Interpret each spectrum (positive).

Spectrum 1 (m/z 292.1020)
84.0451 124 C4H6NO+
97.0290 208 C5H5O2+ (C6H13NO6 lost)
100.0399 245 C4H6NO2+ (C7H12O6 lost)
126.0554 106 C6H8NO2+ (C5H10O6 lost)
130.0503 1000 C5H8NO3+ (C6H10O5 lost)
172.0609 283 C7H10NO4+ (C4H8O4 lost)
238.0715 240 C11H12NO5+ (3 H2O lost)
256.0826 102 C11H14NO6+ (2 H2O lost)
256.1189 139
274.1284 330
ID: Likely formula C11H17NO8 ([M+H]+, ion C11H18NO8+). Eluted at 172 s.
Chance of each structure for C11H17NO8 [M+H]+: N-Fructosyl pyroglutamate, O=C(O)C1CCC(=O)N1CC1(O)OC(CO)C(O)C1O 11%; O=C(O)C1CCC(=O)N1C1OC(CO)C(O)C(O)C1O (in silico) 5%; O=C(O)C1CCC(=O)N1C1(CO)OC(CO)C(O)C1O 4%; other 80%

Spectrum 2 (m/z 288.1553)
70.0659 539 C4H8N+
97.0291 366 C5H5O2+ (C7H17N3O3 lost)
124.0398 287 C6H6NO2+ (C6H16N2O3 lost)
126.0555 1000 C6H8NO2+ (C6H14N2O3 lost)
130.0502 290 C5H8NO3+ (C7H14N2O2 lost)
141.1025 288 C7H13N2O+ (C5H9NO4 lost)
144.0659 257 C6H10NO3+ (C6H12N2O2 lost)
242.1154 498 C10H16N3O4+ (C2H6O lost)
270.1003 449
270.1342 364
ID: Likely formula C12H21N3O5 ([M+H]+, ion C12H22N3O5+). Eluted at 180 s.

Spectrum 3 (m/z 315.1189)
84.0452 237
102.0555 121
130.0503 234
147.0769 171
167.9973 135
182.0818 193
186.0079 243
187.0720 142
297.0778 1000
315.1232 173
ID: Ion formula probably C13H19N2O7+. This ion alone may not settle the call. Eluted at 173 s.

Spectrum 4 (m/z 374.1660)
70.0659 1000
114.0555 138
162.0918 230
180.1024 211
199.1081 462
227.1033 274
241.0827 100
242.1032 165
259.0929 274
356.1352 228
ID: Small ions: 114.0555 C5H8NO2+, 70.0659 C4H8N+. Commonly read as 70.0659 (proline immonium), though other structures fit. Eluted at 180 s.

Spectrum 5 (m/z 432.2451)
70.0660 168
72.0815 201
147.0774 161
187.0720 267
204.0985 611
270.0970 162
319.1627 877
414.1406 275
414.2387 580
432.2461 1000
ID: Small ions: 147.0774 C5H11N2O3+, 72.0815 C4H10N+, 70.0660 C4H8N+. Commonly read as 70.0660 (proline immonium), though other structures fit. Eluted at 180 s.

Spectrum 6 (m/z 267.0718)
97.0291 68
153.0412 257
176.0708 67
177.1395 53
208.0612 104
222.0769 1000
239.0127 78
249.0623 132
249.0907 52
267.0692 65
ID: Ion formula probably C10H11N4O5+. Eluted at 170 s.

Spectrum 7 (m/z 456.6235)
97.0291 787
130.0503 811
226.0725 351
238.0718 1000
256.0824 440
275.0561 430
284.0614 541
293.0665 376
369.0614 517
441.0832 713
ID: Small ions: 130.0503 C5H8NO3+, 97.0291 C5H5O2+. Eluted at 171 s.

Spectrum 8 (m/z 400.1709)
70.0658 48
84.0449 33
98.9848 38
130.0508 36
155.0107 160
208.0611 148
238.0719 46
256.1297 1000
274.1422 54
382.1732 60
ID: Ranked ion formulas (unconfirmed): C17H26N3O8+ (70% of fragment height). Eluted at 177 s.

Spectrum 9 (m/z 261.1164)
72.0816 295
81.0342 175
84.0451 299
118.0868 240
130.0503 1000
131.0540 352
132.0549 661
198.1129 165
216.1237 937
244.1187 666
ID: Small ions: 81.0342 C5H5O+. Eluted at 169 s.

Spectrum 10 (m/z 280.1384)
118.0868 244 C5H12NO2+ (C6H10O5 lost)
130.0504 333 C5H8NO3+ (C6H14O4 lost)
130.0866 237 C6H12NO2+ (C5H10O5 lost)
196.0975 277 C10H14NO3+ (CH8O4 lost)
212.0923 448 C10H14NO4+ (CH8O3 lost)
216.1236 573 C10H18NO4+ (CH2O2 + H2O lost)
234.1346 227 C10H20NO5+ (CH2O2 lost)
244.1189 662 C11H18NO5+ (2 H2O lost)
262.0933 241
262.1273 1000
ID: Likely formula C11H21NO7 ([M+H]+, ion C11H22NO7+). Eluted at 179 s.

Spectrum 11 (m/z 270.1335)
70.0659 581 C4H8N+
84.0452 585 C4H6NO+ (C9H14O4 lost)
85.0292 522 C4H5O2+ (C9H15NO3 lost)
130.0504 1000 C5H8NO3+ (C8H12O2 lost)
156.0773 564
157.0811 480
201.9804 408
252.0874 383
253.0664 418
270.1348 817 C13H20NO5+ precursor
ID: Ion formula probably C13H20NO5+. This spectrum alone may not be enough to confirm it. Eluted at 178 s.

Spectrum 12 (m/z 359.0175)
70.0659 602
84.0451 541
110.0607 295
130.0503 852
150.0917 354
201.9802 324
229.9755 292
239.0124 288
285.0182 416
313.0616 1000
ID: Losses from the precursor: C2H2O3 to 285.0182, C5H7NO3 to 229.9755. Small ions: 150.0917 C9H12NO+, 130.0503 C5H8NO3+, 110.0607 C6H8NO+, 84.0451 C4H6NO+, 70.0659 C4H8N+. Commonly read as 84.0451 (glutamate or glutamine fragment), 70.0659 (proline immonium), though other structures fit. Eluted at 172 s.

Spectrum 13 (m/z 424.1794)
72.0816 286 C4H10N+
97.0291 280 C5H5O2+
130.0504 519 C5H8NO3+
130.0867 284 C6H12NO2+
216.1242 484 C10H18NO4+
244.1184 676 C11H18NO5+ (C6H12O6 lost)
262.1291 1000 C11H20NO6+ (C6H10O5 lost)
340.1495 386
388.1625 675 C17H26NO9+ (2 H2O lost)
406.1775 333
ID: Likely formula C17H29NO11 ([M+H]+, ion C17H30NO11+). Eluted at 182 s.

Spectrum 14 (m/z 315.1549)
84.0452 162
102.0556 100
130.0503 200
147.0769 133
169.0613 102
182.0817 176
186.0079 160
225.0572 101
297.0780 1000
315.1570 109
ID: Ion formula probably C14H23N2O6+. Eluted at 171 s.

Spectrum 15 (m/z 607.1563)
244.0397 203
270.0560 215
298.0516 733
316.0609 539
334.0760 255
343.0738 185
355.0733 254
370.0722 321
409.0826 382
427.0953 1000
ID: Losses from the precursor: C6H12O6 to 427.0953. Eluted at 175 s.

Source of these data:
Source given for the study: cereal vinegar sediment (food)
Acquired on: Q Exactive HF-X
Material: cereal vinegar sediment
Extract: 80% methanol
Method: positive mode, HSS T3, Q Exactive HF-X
Title: LC-MS raw data for cereal vinegar sediments
Tags: cereal vinegar sediment, LC-MS
